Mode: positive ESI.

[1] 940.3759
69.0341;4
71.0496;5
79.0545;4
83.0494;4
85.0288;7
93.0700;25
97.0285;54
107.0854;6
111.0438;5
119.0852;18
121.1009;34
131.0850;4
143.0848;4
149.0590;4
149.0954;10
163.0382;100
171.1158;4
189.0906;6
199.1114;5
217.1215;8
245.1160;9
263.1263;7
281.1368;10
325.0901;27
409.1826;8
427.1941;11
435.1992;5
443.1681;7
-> By mass alone: 121.1009 C9H13+, 119.0852 C9H11+, 107.0854 C8H11+, 93.0700 C7H9+, 85.0288 C4H5O2+. RT = 2.2 min

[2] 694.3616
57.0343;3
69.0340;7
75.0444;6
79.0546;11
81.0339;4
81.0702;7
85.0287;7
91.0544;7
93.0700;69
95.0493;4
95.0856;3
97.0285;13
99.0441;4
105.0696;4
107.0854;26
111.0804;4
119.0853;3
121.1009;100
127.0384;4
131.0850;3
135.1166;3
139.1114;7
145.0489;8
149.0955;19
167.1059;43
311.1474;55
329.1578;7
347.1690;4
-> By mass alone: 121.1009 C9H13+, 107.0854 C8H11+, 93.0700 C7H9+, 91.0544 C7H7+, 85.0287 C4H5O2+, 81.0702 C6H9+, 79.0546 C6H7+, 75.0444 C3H7O2+. RT = 2.2 min

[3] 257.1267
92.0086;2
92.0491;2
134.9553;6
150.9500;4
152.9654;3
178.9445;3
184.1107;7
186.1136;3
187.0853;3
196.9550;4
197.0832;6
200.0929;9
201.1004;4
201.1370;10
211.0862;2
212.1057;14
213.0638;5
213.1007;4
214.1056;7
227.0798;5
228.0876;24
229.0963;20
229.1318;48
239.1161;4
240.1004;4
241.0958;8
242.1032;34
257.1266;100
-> Mass differences fit CO to 229.1318, C2H4 to 229.0963, CH3NO to 212.1057. Candidate ion formulas, none certain: C8H22N2O5P+ (score 0.08, explains 76%). RT = 2.3 min

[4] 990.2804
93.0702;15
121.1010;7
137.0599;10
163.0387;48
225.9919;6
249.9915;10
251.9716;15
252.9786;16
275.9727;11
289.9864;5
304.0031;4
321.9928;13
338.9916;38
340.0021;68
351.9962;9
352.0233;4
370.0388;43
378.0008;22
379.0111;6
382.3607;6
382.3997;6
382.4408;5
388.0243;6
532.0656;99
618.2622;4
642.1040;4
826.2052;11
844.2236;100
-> Mass differences fit C6H10O4 to 844.2236. By mass alone: 121.1010 C9H13+, 93.0702 C7H9+. RT = 2.4 min

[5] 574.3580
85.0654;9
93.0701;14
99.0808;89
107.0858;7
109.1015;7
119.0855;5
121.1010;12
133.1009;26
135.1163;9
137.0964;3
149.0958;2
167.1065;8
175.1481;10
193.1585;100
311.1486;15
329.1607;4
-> By mass alone: 133.1009 C10H13+, 121.1010 C9H13+, 119.0855 C9H11+, 109.1015 C8H13+, 107.0858 C8H11+, 93.0701 C7H9+, 85.0654 C5H9O+. Candidate ion formulas, none certain: C29H52NO10+ (score 0.36, explains 100%). RT = 2.4 min

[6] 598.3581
67.0551;4
69.0341;12 = C4H5O+
79.0549;7 = C6H7+
85.0289;5 = C4H5O2+
93.0704;69 = C7H9+
95.0860;27 = C7H11+
107.0859;24 = C8H11+
113.0604;4
119.0852;12 = C9H11+
121.1012;97 = C9H13+
123.0803;7 = C8H11O+
131.0851;6 = C10H11+
135.1167;5 = C10H15+
149.0958;89 = C10H13O+
167.1064;41 = C10H15O2+
189.1269;15 = C13H17O+
207.1375;100 = C13H19O2+
225.1483;6 = C13H21O3+
289.6876;4
293.1373;13 = C16H21O5+
311.1485;85 = C16H23O6+
329.1601;4 = C16H25O7+
382.3661;5
382.4057;11
382.4504;5
517.2797;24 = C29H41O8+ (C2H11NO2 lost)
535.2870;7
598.3575;23 = precursor
-> Ion formula probably C31H52NO10+. RT = 2.5 min

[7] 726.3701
75.0448;3
79.0551;6 = C6H7+
81.0341;3
81.0704;2
91.0548;3
93.0705;38 = C7H9+
107.0861;7 = C8H11+
119.0495;3
119.0859;4 = C9H11+
121.1016;59 = C9H13+
131.0860;3
137.0598;3
147.0442;100 = C9H7O2+
149.0963;21 = C10H13O+
163.0752;3
167.1067;7 = C10H15O2+
179.0704;48 = C10H11O3+
191.0708;7 = C11H11O3+
209.0812;3
309.1499;2
311.1489;7 = C16H23O6+
327.1597;7 = C20H23O4+
345.1700;13 = C20H25O5+
637.3040;2
-> Ion C36H56NO14+, likely [M+NH4]+ of C36H52O14; structure open. RT = 2.5 min

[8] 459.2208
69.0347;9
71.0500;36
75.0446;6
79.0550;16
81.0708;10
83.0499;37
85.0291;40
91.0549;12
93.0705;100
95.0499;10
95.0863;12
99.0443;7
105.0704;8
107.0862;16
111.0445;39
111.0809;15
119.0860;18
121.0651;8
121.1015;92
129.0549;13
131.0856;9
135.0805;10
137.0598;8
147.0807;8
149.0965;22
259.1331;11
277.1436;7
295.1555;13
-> By mass alone: 131.0856 C10H11+, 121.1015 C9H13+, 119.0860 C9H11+, 107.0862 C8H11+, 105.0704 C8H9+, 95.0863 C7H11+, 95.0499 C6H7O+, 93.0705 C7H9+, 91.0549 C7H7+, 85.0291 C4H5O2+, 83.0499 C5H7O+, 81.0708 C6H9+, 79.0550 C6H7+, 75.0446 C3H7O2+, 71.0500 C4H7O+, 69.0347 C4H5O+. Candidate ion formulas, none certain: C26H35O5S+ (score 0.43, explains 100%); C22H35O10+ (score 0.26, explains 97%). RT = 2.5 min

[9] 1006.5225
79.0550;18 = C6H7+
81.0342;10 = C5H5O+
81.0706;5 = C6H9+
91.0548;10 = C7H7+
93.0705;84 = C7H9+
95.0861;6 = C7H11+
97.0289;7 = C5H5O2+
105.0703;8 = C8H9+
107.0860;31 = C8H11+
119.0860;10 = C9H11+
121.1015;100 = C9H13+
127.0393;7 = C6H7O3+
131.0857;11 = C10H11+
133.1010;5 = C10H13+
145.1015;5 = C11H13+
149.0962;37 = C10H13O+
159.1168;8 = C12H15+
167.1067;10 = C10H15O2+
269.1896;10 = C19H25O+
287.2007;10 = C19H27O2+
293.1383;51 = C16H21O5+
297.1843;10 = C20H25O2+
311.1491;17 = C16H23O6+
315.1959;11 = C20H27O3+
431.2421;7 = C25H35O6+
459.2377;79 = C26H35O7+
477.2483;15 = C26H37O8+
621.2926;5 = C32H45O12+
-> Ion C48H80NO21+, likely [M+NH4]+ of C48H76O21; structure open. RT = 2.6 min

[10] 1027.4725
93.0705;3 = C7H9+
95.0862;1 = C7H11+
121.1016;2 = C9H13+
123.1171;1 = C9H15+
165.0166;2 = C6H6NaO4+
185.0428;2 = C6H10NaO5+
201.0370;12 = C6H10NaO6+
203.0528;6 = C6H12NaO6+
289.1411;1 = C15H22NaO4+
303.1210;1 = C15H20NaO5+
333.1328;2
335.1467;1 = C16H24NaO6+
351.1415;1 = C16H24NaO7+
369.1521;15
423.1650;2
467.1914;1
479.1890;3
497.2054;2 = C24H33O11+
499.2325;2
501.2474;3
503.2599;1
511.1814;2
639.3519;1
679.2933;6
817.3986;4 = C41H62NaO15+
857.3400;9
995.4446;13 = C47H72NaO21+ (CH4O lost)
1027.4720;100 = precursor
-> Ion C48H76NaO22+, likely [M+Na]+ of C48H76O22; structure open. RT = 2.6 min

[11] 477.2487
69.0343;12 = C4H5O+
79.0550;21 = C6H7+
81.0343;15 = C5H5O+
81.0706;11 = C6H9+
91.0549;12 = C7H7+
93.0705;96 = C7H9+
95.0859;12 = C7H11+
97.0289;14 = C5H5O2+
105.0701;11 = C8H9+
107.0859;29 = C8H11+
119.0859;18 = C9H11+
121.1015;100 = C9H13+
131.0856;12 = C10H11+
133.1012;11 = C10H13+
139.1117;16 = C9H15O+
145.1014;12 = C11H13+
149.0964;33 = C10H13O+
157.1014;8 = C12H13+
159.1171;12 = C12H15+
187.1483;8 = C14H19+
269.1898;16 = C19H25O+
287.1998;13 = C19H27O2+
293.1388;25 = C16H21O5+
297.1841;18 = C20H25O2+
311.1490;15 = C16H23O6+
315.1952;9 = C20H27O3+
459.2371;22 = C26H35O7+ (H2O lost)
477.2431;11
-> Tentatively Cuniloside, CC(C)(O)C1CC=C(C(=O)OCC2OC(OC(=O)C3=CCC(C(C)(C)O)CC3)C(O)C(O)C2O)CC1 or a related isomer (C26H40O10, [M+H-2H2O]+). RT = 2.7 min

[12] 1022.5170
79.0548;16 = C6H7+
81.0339;9 = C5H5O+
81.0705;7 = C6H9+
91.0546;12 = C7H7+
93.0702;85 = C7H9+
95.0496;6 = C6H7O+
95.0859;6 = C7H11+
97.0286;8 = C5H5O2+
105.0700;9 = C8H9+
107.0856;30 = C8H11+
119.0855;10 = C9H11+
121.1011;100 = C9H13+
127.0387;7 = C6H7O3+
131.0852;11 = C10H11+
133.1008;4 = C10H13+
139.1115;4 = C9H15O+
145.1012;5 = C11H13+
149.0958;37 = C10H13O+
159.1162;5 = C12H15+
167.1061;9 = C10H15O2+
269.1889;9 = C19H25O+
287.1994;7 = C19H27O2+
293.1375;35 = C16H21O5+
297.1846;6 = C20H25O2+
311.1477;11 = C16H23O6+
315.1939;6
459.2368;50 = C26H35O7+
477.2462;11
-> Ion C48H80NO22+, likely [M+NH4]+ of C48H76O22; structure open. RT = 2.7 min

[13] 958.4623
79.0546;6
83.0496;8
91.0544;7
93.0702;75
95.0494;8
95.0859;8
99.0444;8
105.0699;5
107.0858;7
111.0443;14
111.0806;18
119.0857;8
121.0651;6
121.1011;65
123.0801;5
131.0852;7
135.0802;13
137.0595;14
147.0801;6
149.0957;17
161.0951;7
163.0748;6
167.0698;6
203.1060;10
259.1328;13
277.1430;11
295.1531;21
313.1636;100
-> By mass alone: 131.0852 C10H11+, 121.1011 C9H13+, 119.0857 C9H11+, 107.0858 C8H11+, 105.0699 C8H9+, 95.0859 C7H11+, 93.0702 C7H9+, 91.0544 C7H7+, 79.0546 C6H7+. RT = 2.7 min

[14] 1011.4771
79.0555;1 = C6H7+
81.0705;1 = C6H9+
93.0706;3 = C7H9+
95.0859;1 = C7H11+
121.1014;1 = C9H13+
165.0160;2 = C6H6NaO4+
185.0426;7 = C6H10NaO5+
187.0579;2 = C6H12NaO5+
201.0373;2 = C6H10NaO6+
353.1556;18
369.1504;2 = C25H21O3+
382.3632;4
382.4063;2
501.2491;2
817.3913;2 = C39H61O18+
841.3494;2
979.4483;20 = C47H72NaO20+ (CH4O lost)
1011.4764;100 = precursor
-> Ion formula probably C48H76NaO21+. RT = 2.7 min

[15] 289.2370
55.0550;35 = C4H7+
57.0707;15 = C4H9+
67.0550;33 = C5H7+
69.0706;100 = C5H9+
81.0705;65 = C6H9+
83.0861;74 = C6H11+
93.0702;27 = C7H9+
95.0859;75 = C7H11+
97.1014;90 = C7H13+
105.0700;15 = C8H9+
107.0859;28 = C8H11+
109.1013;41 = C8H13+
111.1170;34 = C8H15+
119.0856;26 = C9H11+
121.1013;38 = C9H13+
123.1166;20 = C9H15+
133.1010;36 = C10H13+
135.1166;45 = C10H15+
137.0960;22 = C9H13O+
139.1118;15 = C9H15O+
147.1166;26 = C11H15+
151.1477;14 = C11H19+
153.1269;15 = C10H17O+
161.1323;29
217.1946;73 = C16H25+ (H8O4 lost)
235.2050;72 = C16H27O+ (3 H2O lost)
253.2157;71 = C16H29O2+ (2 H2O lost)
271.2253;15
-> Ion C16H33O4+, likely [M+H]+ of C16H32O4; structure open. Likely class: Fatty Acyls. RT = 2.9 min.
Candidates for C16H32O4 [M+H]+, with the chance of each: 10,16-dihydroxyhexadecanoic acid, O=C(O)CCCCCCCCC(O)CCCCCCO 0.13 | 9,16-dihydroxy-palmitic acid, O=C(O)CCCCCCCC(O)CCCCCCCO 0.05 | 11,16-dihydroxyhexadecanoic acid, O=C(O)CCCCCCCCCC(O)CCCCCO 0.03 | something else 0.79

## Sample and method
Sample origin: Ichnocarpus frutescens
Instrument: Q Exactive
Preparation in this study: Leaves extracted with 100% ethyl acetate, C18 solid phase extraction, reverse phase C18 LC-MS on Q Exactive, positive electrospray ionization.
Sample: material: leaves; extract: ethyl acetate (100%); method: Q Exactive, reverse phase C18, ESI positive
Study: sdiv ecometabolomics toydataset
Tags: ecometabolomics
MassIVE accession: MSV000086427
